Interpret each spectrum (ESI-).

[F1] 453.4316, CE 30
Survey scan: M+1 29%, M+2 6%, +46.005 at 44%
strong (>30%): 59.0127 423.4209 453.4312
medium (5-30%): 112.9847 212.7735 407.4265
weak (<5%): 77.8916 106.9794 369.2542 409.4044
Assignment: The ion is C29H57O3-. Retention 15.7 min.

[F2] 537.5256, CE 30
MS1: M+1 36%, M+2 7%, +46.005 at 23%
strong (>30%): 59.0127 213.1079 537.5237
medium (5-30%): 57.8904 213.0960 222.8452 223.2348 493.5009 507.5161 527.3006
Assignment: Tentative composition C35H69O3-. Retention 15.8 min.

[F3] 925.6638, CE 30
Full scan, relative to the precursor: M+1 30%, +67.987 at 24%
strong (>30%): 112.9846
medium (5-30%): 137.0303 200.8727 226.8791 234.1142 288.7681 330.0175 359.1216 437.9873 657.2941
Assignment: Tentative composition C49H95N2NaO10P-. Another ion of the same compound would help confirm this. Retention 15.7 min.

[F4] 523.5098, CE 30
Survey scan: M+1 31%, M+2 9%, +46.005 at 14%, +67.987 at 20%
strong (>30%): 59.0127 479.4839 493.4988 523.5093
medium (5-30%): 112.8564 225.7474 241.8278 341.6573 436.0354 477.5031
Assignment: Peaks explained: 493.4988 C33H65O2-, 477.5031 C33H65O-. The ion is C34H67O3-. Retention 15.8 min.

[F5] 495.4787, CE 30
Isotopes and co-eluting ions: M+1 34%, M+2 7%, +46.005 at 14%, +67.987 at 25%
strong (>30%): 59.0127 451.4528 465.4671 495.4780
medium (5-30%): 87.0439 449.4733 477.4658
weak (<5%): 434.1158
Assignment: The ion is C32H63O3-. Retention 15.8 min.

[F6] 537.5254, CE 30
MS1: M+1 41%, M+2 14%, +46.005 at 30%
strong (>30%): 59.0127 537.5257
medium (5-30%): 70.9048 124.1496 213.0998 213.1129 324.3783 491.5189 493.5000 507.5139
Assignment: Tentative composition C35H69O3-. Retention 15.7 min.

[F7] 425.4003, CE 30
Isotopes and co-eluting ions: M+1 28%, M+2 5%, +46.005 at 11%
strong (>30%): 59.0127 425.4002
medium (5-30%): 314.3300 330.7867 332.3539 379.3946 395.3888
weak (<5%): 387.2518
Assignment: Fragment formulas: 395.3888 C26H51O2-, 379.3946 C26H51O-. The ion is C27H53O3-. Retention 15.7 min.

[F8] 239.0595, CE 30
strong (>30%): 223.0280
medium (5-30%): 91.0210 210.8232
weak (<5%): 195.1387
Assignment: Candidate ion formulas, none certain: C8H15O6S- (score 0.57, explains 48%); C11H12ClN2O2- (score 0.16, explains 48%). The first would be C8H16O6S as [M-H]-. Retention 15.8 min.

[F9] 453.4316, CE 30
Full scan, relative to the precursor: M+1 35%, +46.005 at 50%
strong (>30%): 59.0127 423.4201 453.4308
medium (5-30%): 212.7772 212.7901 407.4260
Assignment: Peaks explained: 423.4201 C28H55O2-, 407.4260 C28H55O-. The ion is C29H57O3-. Retention 15.9 min.

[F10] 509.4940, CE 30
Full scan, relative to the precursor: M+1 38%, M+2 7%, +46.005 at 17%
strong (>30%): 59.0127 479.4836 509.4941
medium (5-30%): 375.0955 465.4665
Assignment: The ion is C33H65O3-. Retention 15.7 min.

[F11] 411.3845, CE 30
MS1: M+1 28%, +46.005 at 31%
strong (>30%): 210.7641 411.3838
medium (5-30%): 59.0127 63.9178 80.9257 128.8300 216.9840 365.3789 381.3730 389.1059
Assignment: Fragment formulas: 381.3730 C25H49O2-, 365.3789 C25H49O-. Tentative composition C26H51O3-. Retention 15.9 min.

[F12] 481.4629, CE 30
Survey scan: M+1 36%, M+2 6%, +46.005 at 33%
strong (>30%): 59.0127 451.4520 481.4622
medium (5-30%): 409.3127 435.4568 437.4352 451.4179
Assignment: Assigned ions: 451.4520 C30H59O2-, 437.4352 C29H57O2-, 435.4568 C30H59O-. The ion is C31H61O3-. Retention 15.7 min.

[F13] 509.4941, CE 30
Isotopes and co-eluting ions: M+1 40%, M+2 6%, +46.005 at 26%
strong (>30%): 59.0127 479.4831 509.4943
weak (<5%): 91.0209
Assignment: Tentative composition C33H65O3-. Retention 15.9 min.

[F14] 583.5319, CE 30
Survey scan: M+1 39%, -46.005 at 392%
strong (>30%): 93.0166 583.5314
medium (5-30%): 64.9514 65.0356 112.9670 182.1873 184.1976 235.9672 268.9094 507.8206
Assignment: Tentative composition C36H71O5-. Another ion of the same compound would help confirm this. Much of the strong signal is not assigned to this ion. Retention 15.8 min.

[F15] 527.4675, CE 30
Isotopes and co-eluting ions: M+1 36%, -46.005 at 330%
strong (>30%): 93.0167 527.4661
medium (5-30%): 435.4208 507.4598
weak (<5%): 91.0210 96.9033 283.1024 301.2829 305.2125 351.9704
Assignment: Tentative composition C32H63O5-. Another ion of the same compound would help confirm this. Retention 15.7 min.

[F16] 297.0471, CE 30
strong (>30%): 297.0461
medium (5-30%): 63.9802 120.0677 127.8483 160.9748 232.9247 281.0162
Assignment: Reads as inorganic or metal-containing ion. The spectrum may be mixed. Retention 15.9 min.

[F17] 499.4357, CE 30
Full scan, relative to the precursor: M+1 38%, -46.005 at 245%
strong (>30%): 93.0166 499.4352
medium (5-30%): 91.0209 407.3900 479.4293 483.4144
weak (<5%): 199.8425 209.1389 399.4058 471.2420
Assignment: Tentative composition C30H59O5-. Another ion of the same compound would help confirm this. Retention 15.7 min.

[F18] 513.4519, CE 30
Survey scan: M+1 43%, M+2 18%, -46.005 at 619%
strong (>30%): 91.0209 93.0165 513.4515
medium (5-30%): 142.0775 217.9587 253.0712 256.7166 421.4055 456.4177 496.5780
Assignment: Tentative composition C31H61O5-. Another ion of the same compound would help confirm this. Much of the strong signal is not assigned to this ion. Retention 15.7 min.

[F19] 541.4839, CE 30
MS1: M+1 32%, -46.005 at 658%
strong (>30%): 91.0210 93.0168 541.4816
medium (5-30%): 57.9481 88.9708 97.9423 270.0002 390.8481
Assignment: The ion is C33H65O5-. Another ion of the same compound would help confirm this. Much of the strong signal is not assigned to this ion. Retention 16.0 min.

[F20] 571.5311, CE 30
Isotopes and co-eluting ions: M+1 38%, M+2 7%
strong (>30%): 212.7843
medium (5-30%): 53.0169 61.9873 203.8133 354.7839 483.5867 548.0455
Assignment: Reads as inorganic or metal-containing ion. Retention 15.9 min.

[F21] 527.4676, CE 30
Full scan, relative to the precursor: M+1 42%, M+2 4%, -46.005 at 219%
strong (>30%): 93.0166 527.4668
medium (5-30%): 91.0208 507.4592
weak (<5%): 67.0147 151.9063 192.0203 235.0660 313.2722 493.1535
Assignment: Tentative composition C32H63O5-. Another ion of the same compound would help confirm this. Retention 15.8 min.

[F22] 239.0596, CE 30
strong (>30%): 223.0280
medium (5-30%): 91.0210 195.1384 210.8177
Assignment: Candidate ion formulas, none certain: C8H15O6S- (score 0.53, explains 39%). The first would be C8H16O6S as [M-H]-. Retention 15.9 min.

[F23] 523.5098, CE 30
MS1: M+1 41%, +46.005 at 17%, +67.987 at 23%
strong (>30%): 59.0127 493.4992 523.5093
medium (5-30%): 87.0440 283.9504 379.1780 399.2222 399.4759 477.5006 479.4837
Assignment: The ion is C34H67O3-. Retention 15.9 min.

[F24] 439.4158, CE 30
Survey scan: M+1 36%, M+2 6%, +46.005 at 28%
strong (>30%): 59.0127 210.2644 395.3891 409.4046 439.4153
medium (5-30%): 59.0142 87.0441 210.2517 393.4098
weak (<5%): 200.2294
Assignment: Tentative composition C28H55O3-. This spectrum alone may not be enough to confirm it. Retention 16.0 min.

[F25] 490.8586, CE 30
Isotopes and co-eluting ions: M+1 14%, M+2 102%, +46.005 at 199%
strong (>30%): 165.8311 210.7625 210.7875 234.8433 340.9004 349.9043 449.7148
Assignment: Reads as inorganic or metal-containing ion. Retention 15.9 min.

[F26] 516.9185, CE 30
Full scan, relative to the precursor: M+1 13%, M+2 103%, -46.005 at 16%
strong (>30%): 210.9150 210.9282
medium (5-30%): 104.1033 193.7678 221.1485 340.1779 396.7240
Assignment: Reads as inorganic or metal-containing ion. Retention 15.7 min.

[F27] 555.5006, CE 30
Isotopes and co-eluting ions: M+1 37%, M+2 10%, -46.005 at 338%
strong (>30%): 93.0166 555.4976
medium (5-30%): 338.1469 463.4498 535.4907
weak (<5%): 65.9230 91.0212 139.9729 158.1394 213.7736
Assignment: Tentative composition C34H67O5-. Another ion of the same compound would help confirm this. Retention 15.9 min.

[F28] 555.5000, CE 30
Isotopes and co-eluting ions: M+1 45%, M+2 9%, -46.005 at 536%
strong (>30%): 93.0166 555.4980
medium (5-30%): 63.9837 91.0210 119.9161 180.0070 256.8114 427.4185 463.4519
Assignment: Tentative composition C34H67O5-. Another ion of the same compound would help confirm this. Retention 15.7 min.

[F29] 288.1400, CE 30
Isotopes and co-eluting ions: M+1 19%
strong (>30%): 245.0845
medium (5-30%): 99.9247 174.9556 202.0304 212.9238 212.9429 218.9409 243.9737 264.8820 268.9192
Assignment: Candidate ion formulas, none certain: C20H18NO- (score 0.24, explains 21%). Retention 15.7 min.

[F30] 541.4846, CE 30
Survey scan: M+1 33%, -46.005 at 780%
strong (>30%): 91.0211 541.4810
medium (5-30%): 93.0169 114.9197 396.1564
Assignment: The ion is C33H65O5-. Another ion of the same compound would help confirm this. Much of the strong signal is not assigned to this ion. Retention 15.6 min.

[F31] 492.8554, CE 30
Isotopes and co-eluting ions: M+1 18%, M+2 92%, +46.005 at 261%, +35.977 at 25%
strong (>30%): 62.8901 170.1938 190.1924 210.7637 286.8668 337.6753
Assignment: Reads as inorganic or metal-containing ion. Retention 15.7 min.

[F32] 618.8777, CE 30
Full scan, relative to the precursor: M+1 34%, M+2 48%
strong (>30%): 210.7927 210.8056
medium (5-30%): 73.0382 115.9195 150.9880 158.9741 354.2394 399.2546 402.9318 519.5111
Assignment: Reads as inorganic or metal-containing ion. Retention 15.8 min.

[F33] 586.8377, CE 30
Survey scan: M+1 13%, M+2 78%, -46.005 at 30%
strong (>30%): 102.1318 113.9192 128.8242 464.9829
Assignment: Reads as inorganic or metal-containing ion. Retention 15.7 min.

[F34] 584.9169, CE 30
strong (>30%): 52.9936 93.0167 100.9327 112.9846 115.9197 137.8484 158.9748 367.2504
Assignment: Reads as inorganic or metal-containing ion. The spectrum may be mixed. Retention 16.0 min.

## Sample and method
Mass spectrometer: Thermo Q Exactive HF-X Orbitrap
Run type: pooled QC
Method: reversed phase C30, polarity switching
Sample metadata: material: Blood (plasma); sample source: Plasma VLDL Fraction; chromatography: Reversed phase; Thermo Accucore C30 (150 x 2.1 mm, 2.6 µm); sec fraction: QC Pool
Data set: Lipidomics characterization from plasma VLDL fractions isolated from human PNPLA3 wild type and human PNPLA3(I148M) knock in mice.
